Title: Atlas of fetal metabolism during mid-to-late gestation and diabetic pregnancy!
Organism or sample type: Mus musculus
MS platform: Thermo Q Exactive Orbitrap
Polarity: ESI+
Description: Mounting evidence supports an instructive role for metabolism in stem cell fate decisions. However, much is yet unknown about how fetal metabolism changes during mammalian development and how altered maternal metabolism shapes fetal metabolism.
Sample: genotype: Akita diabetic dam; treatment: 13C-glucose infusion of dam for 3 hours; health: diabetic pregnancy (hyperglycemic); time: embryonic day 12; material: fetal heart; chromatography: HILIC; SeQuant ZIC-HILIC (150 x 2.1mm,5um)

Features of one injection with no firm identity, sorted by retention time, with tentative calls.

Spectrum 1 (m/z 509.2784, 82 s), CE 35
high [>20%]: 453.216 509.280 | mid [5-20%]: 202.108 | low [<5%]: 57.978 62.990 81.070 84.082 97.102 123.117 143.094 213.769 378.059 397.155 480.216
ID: [M+Na]+ of C29H43O4P; best candidate, uncertain: CC(C)(C)c1cc2c(c(C(C)(C)C)c1)OP(=O)(O)Oc1c(cc(C(C)(C)C)cc1C(C)(C)C)C2. This ion alone may not settle the call.
Fragment ions: 81.070 C6H9+; 97.102 C7H13+; 123.117 C9H15+; 397.155 C21H27NaO4P+; 453.216 C25H35NaO4P+; 509.280 C29H43NaO4P+ precursor

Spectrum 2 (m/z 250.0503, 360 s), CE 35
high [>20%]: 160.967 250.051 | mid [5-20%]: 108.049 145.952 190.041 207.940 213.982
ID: Reads as inorganic or metal-containing ion.

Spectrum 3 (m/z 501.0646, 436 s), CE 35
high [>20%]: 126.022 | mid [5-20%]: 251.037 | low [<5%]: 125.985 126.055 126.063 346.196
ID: Formula candidates: C15H21N2O15S+ (score 0.15, explains 87%).

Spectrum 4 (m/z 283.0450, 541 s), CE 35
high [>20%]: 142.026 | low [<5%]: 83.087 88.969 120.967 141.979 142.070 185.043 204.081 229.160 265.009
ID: Composition C4H17N2O8P2+; not identified further. This scan alone may not settle the call.
Fragment ions: 142.026 C2H9NO4P+

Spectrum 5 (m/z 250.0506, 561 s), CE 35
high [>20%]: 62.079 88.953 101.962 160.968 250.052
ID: Reads as inorganic or metal-containing ion.

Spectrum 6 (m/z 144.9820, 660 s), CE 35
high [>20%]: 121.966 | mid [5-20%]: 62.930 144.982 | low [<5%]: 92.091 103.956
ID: Reads as inorganic or metal-containing ion.

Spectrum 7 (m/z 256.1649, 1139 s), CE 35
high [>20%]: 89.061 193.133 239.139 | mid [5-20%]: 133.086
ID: C12H22N3O3+; most likely C12H18N2O3 as [M+NH4]+. No structure assigned.
Fragment ions: 193.133 C11H17N2O+; 239.139 C12H19N2O3+

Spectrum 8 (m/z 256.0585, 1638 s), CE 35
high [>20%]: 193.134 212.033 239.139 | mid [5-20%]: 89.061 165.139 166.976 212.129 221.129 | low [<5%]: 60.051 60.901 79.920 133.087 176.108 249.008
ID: Fragments with one fitting formula: 89.061 C4H9O2+. The spectrum may be mixed.
